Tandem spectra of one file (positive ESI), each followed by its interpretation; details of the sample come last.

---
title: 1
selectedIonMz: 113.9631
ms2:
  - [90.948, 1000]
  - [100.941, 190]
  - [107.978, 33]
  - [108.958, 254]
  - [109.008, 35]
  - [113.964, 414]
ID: Reads as inorganic or metal-containing ion. Estimated probability 0.80. RT 758 s.

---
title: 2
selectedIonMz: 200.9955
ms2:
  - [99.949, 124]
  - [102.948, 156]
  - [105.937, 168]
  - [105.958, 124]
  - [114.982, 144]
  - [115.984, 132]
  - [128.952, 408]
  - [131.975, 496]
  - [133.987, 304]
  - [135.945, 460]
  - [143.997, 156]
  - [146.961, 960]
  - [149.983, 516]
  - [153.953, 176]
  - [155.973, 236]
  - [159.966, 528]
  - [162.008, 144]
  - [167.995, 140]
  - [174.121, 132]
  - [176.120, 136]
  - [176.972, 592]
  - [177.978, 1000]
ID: Reads as inorganic or metal-containing ion. A better scan would help confirm this. Estimated probability 0.78. RT 761 s.

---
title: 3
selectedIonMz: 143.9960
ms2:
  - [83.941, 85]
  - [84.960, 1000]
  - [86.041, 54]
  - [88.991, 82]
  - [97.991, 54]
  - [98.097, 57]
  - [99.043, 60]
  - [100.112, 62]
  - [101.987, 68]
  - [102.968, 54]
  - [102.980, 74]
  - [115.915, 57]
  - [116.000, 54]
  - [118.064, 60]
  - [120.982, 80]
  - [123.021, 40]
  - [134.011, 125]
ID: Reads as inorganic or metal-containing ion. Estimated probability 0.80. RT 753 s.

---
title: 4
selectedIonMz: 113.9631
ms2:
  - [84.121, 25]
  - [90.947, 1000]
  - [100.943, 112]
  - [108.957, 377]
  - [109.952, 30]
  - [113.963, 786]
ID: Reads as inorganic or metal-containing ion. Estimated probability 0.80. RT 756 s.

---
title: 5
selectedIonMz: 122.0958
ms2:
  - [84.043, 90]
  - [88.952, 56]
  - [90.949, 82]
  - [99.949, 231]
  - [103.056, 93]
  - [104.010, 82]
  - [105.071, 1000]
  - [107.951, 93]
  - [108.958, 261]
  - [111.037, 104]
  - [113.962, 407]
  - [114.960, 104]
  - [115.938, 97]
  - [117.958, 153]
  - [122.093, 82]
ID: Ion formula C8H12N+; adduct and structure open. Much of the strong signal is not assigned to this ion. RT 761 s.

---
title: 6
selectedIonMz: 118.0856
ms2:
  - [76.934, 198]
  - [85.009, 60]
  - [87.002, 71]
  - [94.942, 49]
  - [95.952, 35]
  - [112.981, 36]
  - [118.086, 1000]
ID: Ion formula C5H12NO2+; adduct and structure open. A better scan would help confirm this. RT 738 s.

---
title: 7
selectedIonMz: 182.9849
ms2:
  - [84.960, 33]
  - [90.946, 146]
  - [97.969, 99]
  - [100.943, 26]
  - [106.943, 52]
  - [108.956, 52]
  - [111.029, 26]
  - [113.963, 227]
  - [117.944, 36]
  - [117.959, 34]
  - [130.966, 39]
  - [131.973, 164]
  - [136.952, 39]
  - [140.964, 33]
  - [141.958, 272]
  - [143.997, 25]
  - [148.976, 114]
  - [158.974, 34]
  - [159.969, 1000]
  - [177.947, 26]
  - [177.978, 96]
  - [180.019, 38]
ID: Reads as inorganic or metal-containing ion. A better scan would help confirm this. Estimated probability 0.78. RT 759 s.

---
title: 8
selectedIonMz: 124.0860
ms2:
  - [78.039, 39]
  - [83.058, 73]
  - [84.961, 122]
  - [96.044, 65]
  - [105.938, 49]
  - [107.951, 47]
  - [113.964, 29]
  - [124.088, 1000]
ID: Tentative composition C6H10N3+. A better scan would help confirm this. RT 748 s.

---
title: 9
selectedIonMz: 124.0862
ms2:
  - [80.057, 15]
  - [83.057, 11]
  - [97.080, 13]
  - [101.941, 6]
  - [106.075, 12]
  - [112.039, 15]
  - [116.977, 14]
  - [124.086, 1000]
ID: Tentative composition C6H10N3+. A better scan would help confirm this. RT 714 s.

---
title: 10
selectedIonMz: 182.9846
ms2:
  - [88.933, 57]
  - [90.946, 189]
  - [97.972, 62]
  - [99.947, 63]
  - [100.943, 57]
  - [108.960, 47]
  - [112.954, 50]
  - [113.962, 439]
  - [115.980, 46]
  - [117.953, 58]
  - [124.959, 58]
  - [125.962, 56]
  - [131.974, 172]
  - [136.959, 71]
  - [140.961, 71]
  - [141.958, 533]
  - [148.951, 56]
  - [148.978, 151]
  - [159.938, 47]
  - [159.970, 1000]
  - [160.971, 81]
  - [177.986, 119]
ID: Reads as inorganic or metal-containing ion. Estimated probability 0.80. RT 758 s.

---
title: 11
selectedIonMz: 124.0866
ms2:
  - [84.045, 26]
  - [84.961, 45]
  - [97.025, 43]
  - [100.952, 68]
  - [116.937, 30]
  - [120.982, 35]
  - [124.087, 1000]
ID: Tentative composition C6H10N3+. A better scan would help confirm this. RT 746 s.

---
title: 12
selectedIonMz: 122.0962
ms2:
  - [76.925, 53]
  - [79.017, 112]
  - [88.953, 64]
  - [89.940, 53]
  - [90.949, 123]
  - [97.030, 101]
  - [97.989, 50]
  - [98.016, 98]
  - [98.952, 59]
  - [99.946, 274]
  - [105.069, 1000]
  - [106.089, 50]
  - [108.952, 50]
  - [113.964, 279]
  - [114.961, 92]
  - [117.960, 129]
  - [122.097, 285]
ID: Ion formula C8H12N+; adduct and structure open. RT 762 s.

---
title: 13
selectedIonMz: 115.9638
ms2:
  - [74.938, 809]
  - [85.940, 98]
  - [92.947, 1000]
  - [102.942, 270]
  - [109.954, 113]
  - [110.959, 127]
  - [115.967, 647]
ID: Reads as inorganic or metal-containing ion. Estimated probability 0.80. RT 720 s.

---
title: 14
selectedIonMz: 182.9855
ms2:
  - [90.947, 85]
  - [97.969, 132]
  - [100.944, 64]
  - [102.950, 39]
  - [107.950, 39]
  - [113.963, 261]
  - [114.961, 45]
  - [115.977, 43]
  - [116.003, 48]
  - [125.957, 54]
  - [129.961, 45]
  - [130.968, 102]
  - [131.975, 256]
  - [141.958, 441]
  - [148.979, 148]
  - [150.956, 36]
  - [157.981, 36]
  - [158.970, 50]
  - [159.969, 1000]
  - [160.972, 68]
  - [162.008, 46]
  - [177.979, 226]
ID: Reads as inorganic or metal-containing ion. Estimated probability 0.80. RT 760 s.

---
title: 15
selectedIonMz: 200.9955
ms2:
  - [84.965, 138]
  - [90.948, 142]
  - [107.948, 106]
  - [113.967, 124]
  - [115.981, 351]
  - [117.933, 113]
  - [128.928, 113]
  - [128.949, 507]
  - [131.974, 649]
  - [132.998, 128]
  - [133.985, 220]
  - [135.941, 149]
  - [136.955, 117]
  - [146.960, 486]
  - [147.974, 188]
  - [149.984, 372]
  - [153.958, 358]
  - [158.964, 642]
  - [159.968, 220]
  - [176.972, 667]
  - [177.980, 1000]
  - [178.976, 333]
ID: Reads as inorganic or metal-containing ion. Estimated probability 0.80. RT 761 s.

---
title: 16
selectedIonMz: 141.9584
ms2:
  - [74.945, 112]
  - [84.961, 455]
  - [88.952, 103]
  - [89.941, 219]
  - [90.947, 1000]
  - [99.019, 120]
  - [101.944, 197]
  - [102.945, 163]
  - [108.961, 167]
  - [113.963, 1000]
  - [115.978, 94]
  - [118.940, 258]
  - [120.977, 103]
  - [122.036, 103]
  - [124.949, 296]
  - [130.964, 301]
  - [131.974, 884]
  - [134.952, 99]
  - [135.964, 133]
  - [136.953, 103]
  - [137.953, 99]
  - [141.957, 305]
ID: Reads as inorganic or metal-containing ion. A better scan would help confirm this. Estimated probability 0.78. RT 759 s.

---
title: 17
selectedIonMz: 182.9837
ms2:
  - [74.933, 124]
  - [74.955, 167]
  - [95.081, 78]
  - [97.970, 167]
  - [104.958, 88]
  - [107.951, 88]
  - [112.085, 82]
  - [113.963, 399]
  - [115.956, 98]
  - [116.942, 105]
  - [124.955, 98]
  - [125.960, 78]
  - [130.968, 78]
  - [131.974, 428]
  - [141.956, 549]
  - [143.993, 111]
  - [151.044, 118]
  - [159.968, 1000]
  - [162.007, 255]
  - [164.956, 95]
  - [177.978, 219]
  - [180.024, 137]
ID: Reads as inorganic or metal-containing ion. A better scan would help confirm this. Estimated probability 0.78. RT 754 s.

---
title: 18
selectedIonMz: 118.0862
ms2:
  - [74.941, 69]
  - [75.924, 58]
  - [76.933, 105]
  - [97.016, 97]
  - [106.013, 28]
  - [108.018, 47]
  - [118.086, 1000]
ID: Tentative composition C5H12NO2+. RT 736 s.

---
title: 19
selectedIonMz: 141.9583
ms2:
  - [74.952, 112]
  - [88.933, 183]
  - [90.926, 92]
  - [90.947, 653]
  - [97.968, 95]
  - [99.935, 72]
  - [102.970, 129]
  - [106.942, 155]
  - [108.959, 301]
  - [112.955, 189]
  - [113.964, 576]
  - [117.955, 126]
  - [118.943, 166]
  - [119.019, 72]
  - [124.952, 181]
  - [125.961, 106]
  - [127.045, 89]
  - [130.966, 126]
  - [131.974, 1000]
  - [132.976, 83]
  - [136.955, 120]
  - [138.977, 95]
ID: Reads as inorganic or metal-containing ion. A better scan would help confirm this. Estimated probability 0.78. RT 760 s.

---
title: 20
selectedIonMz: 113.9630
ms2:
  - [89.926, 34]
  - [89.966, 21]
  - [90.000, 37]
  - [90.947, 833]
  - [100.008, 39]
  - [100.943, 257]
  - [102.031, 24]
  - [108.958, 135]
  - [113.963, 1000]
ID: Probably not a sample metabolite as such: iron adduct ion, FeC2H4NO+. A better scan would help confirm this. Estimated probability 0.90. RT 757 s.

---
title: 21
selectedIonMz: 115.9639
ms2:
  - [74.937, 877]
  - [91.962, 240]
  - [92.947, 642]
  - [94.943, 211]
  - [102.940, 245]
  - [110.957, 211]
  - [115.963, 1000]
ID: Reads as inorganic or metal-containing ion. Estimated probability 0.80. RT 718 s.

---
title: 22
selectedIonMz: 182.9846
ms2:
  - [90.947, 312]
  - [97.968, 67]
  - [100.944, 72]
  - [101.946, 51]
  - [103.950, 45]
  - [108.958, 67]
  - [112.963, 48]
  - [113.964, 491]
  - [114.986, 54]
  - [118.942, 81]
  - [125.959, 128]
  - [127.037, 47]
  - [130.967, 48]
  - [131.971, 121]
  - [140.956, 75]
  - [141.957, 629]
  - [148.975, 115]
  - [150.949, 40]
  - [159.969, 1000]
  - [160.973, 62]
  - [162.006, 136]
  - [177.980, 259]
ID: Reads as inorganic or metal-containing ion. Estimated probability 0.80. RT 757 s.

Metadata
Organism listed for the study: Escherichia coli
MS platform: maXis 4G
Run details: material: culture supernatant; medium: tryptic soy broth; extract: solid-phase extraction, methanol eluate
Title: AMG Bloom Attack
Keywords: bacteria, cultures, bloom
